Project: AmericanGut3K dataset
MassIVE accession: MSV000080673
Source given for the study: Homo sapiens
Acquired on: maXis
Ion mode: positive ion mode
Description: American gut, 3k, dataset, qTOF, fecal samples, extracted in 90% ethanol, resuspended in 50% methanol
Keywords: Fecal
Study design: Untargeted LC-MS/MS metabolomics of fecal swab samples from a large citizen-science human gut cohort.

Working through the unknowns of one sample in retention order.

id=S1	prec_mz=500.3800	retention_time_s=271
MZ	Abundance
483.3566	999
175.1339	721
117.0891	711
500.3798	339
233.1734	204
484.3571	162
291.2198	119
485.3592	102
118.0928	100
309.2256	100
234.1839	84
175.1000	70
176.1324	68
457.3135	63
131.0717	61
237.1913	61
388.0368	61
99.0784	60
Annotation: Tentative composition C24H54NO9+. A better scan would help confirm this.

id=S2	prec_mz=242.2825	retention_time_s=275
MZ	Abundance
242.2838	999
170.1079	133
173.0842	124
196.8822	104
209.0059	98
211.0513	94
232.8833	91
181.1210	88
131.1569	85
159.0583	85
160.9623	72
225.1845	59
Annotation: Composition C16H36N+; not identified further. A better scan would help confirm this.

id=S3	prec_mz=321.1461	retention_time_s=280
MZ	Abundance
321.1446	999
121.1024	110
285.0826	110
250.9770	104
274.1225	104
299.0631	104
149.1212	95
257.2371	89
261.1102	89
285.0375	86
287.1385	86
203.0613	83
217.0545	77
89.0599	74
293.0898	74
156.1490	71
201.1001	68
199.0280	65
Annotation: Tentative composition C19H22NaO3+. This ion alone may not settle the call.

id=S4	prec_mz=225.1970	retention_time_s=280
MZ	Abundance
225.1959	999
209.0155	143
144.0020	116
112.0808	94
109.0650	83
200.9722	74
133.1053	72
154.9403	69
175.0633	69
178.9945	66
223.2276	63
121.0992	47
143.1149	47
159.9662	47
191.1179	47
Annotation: Tentative composition C13H25N2O+. A better scan would help confirm this.

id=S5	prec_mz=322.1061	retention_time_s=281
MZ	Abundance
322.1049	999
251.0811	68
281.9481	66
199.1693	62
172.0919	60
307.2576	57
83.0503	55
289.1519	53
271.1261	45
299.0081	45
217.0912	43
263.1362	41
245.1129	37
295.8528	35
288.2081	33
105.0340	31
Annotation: Composition C17H17NNaO4+; not identified further. This ion alone may not settle the call.

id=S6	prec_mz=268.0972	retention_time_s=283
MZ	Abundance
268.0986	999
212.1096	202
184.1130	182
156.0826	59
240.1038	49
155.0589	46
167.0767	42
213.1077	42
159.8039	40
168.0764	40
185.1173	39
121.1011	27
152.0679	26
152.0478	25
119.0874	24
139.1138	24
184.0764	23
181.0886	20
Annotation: Formula: undetermined. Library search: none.

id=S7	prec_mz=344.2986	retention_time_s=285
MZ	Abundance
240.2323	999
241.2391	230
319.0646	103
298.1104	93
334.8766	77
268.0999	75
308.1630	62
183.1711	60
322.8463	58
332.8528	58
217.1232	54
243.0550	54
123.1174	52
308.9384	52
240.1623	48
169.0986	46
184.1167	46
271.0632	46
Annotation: Tentative composition C19H39N2O3+. What was isolated is the M+1 isotope of that ion.

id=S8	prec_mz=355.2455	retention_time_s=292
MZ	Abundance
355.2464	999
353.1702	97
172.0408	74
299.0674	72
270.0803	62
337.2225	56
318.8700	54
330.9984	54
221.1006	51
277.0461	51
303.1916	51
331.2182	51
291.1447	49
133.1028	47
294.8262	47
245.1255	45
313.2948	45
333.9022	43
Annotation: Tentative composition C18H36NaO5+. This ion alone may not settle the call.

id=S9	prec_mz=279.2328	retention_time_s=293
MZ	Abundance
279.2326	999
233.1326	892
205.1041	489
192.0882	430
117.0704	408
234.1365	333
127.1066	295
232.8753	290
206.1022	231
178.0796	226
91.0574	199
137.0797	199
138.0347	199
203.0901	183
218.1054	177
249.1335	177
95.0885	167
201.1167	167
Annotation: Composition C18H31O2+; not identified further. A better scan would help confirm this.

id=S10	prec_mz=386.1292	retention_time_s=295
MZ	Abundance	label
386.1285	999	precursor
229.1092	449
230.1149	190
231.1246	182
156.0097	75	C4H4N4OS+•
202.0998	74
215.0903	53
177.1249	51	C10H15N3+•
349.0186	51
214.0815	50	C14H14S+•
121.0993	46
125.0589	42	C7H9O2+
229.0766	40	C16H9N2+
181.1286	40
216.0998	37
273.1021	35
311.0771	35
228.0940	34
Annotation: Likely formula C18H19N5O3S ([M+H]+, ion C18H20N5O3S+).
Structure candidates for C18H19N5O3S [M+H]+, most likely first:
0.21 COc1ccc(C)c(Nc2nccnc2NS(=O)(=O)c2cccc(N)c2)c1
0.79 not listed

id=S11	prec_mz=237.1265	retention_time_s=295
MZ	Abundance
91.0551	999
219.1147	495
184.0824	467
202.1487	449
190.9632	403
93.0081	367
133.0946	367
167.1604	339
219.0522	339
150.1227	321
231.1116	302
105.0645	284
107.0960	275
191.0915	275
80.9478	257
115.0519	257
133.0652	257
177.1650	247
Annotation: Mass differences fit H2O to 219.1147. By mass alone: 91.0551 C7H7+. Possible markers: 91.0551 (benzyl or tropylium). Formula: undetermined. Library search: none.

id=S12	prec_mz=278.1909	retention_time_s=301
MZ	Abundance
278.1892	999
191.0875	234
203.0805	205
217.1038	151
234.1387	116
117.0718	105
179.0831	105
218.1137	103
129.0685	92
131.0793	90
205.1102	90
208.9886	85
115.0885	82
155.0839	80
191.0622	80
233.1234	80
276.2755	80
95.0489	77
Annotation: Composition C20H24N+; not identified further.

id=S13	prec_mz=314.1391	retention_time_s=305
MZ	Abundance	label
268.0973	999	C16H14NO3+
269.1004	190
184.1125	135	C13H14N+
212.1075	105	C14H14NO+
286.1079	97	C16H16NO4+
314.1387	61	precursor
Annotation: [M+H]+ of C18H19NO4, probably Coumarin 314, CCOC(=O)c1cc2cc3c4c(c2oc1=O)CCCN4CCC3. Likely class: Coumarins and derivatives.
Structure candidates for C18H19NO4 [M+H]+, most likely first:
0.89 Coumarin 314, CCOC(=O)c1cc2cc3c4c(c2oc1=O)CCCN4CCC3
0.11 not listed

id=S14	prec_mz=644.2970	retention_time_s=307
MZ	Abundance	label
268.0974	999	C16H14NO3+
336.1212	511	C20H18NO4+
489.6793	493
314.1392	450	C18H20NO4+
342.1186	303	C15H20NO8+
490.1813	275
269.1010	174
333.1143	98
315.1428	93
328.1026	88	C14H18NO8+
490.6828	80
314.0879	59	C13H16NO8+
212.1072	59	C14H14NO+
286.1079	56	C16H16NO4+
316.0861	55
334.0977	51	C22H12N3O+
184.1125	48	C13H14N+
298.0762	36
Annotation: [2M+NH4]+ of C18H19NO4, probably Coumarin 314, CCOC(=O)c1cc2cc3c4c(c2oc1=O)CCCN4CCC3. Likely class: Coumarins and derivatives. This ion alone may not settle the call.

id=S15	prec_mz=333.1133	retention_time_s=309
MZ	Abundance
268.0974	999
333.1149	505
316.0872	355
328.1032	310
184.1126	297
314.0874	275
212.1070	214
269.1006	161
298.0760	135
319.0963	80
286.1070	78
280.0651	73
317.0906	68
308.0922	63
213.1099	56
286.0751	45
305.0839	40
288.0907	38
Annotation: Likely metal adduct ion.

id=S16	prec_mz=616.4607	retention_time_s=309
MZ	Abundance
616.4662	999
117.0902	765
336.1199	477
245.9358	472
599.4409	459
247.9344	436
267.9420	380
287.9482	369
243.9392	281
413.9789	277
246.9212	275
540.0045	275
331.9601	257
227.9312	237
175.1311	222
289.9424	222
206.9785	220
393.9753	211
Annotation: Tentative composition C30H66NO11+. A better scan would help confirm this. Much of the strong signal is not assigned to this ion.

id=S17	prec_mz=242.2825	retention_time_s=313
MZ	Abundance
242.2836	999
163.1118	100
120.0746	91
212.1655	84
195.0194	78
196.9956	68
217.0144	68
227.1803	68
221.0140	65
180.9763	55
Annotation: Tentative composition C16H36N+. A better scan would help confirm this.

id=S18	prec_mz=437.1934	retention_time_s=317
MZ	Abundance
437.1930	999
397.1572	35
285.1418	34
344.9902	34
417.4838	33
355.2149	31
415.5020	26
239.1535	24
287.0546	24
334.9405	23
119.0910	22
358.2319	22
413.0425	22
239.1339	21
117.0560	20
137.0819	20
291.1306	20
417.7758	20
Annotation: Tentative composition C24H30NaO6+. A better scan would help confirm this.

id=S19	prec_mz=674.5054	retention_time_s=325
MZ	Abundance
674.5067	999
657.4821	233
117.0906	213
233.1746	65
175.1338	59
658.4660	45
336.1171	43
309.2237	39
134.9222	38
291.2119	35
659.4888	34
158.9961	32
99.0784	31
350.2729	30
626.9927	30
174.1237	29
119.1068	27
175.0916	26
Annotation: Tentative composition C33H72NO12+. A better scan would help confirm this.

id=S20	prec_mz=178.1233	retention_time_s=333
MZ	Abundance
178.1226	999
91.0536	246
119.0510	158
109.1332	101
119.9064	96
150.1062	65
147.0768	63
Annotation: Tentative composition C11H16NO+.

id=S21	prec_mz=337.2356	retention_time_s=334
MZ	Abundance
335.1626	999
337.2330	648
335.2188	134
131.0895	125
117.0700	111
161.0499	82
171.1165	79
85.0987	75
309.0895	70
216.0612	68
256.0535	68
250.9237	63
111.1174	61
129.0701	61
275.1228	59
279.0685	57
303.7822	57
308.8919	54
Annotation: By mass alone: 129.0701 C10H9+, 117.0700 C9H9+, 111.1174 C8H15+. Formula: undetermined. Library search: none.

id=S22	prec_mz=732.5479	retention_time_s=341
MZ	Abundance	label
732.5462	999	precursor
117.0915	877	C6H13O2+
175.1287	222
715.5057	175
233.1768	125	C15H23NO+•
95.0125	106	C5H3O2+
234.1748	106
716.5364	106
571.0889	103
209.0537	94
399.0203	94
661.9894	91
469.3387	87	C23H49O9+
524.2103	87
322.1420	84
409.1917	84
456.9777	84
673.0732	81
Annotation: Tentative composition C36H78NO13+.
Structure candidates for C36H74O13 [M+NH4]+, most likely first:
0.30 PPG (12), CC(O)COC(C)COC(C)COC(C)COC(C)COC(C)COC(C)COC(C)COC(C)COC(C)COC(C)COC(C)CO
0.70 not listed

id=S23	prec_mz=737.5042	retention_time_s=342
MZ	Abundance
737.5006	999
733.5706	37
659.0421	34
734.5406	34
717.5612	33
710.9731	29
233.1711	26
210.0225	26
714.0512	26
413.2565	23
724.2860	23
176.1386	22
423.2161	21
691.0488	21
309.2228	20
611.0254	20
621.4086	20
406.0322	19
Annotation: Tentative composition C36H74NaO13+. This ion alone may not settle the call.

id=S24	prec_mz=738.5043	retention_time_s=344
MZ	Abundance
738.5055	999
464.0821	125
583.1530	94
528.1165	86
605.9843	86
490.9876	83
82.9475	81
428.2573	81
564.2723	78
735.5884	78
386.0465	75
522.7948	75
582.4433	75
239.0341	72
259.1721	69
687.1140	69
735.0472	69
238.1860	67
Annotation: Tentative composition C39H74NNaO8P+. A better scan would help confirm this.

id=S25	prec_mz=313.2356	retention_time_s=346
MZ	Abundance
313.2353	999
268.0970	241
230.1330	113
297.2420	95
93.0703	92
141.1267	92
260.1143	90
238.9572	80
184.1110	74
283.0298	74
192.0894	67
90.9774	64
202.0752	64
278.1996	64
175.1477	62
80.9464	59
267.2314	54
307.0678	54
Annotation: Tentative composition C18H33O4+. A better scan would help confirm this.
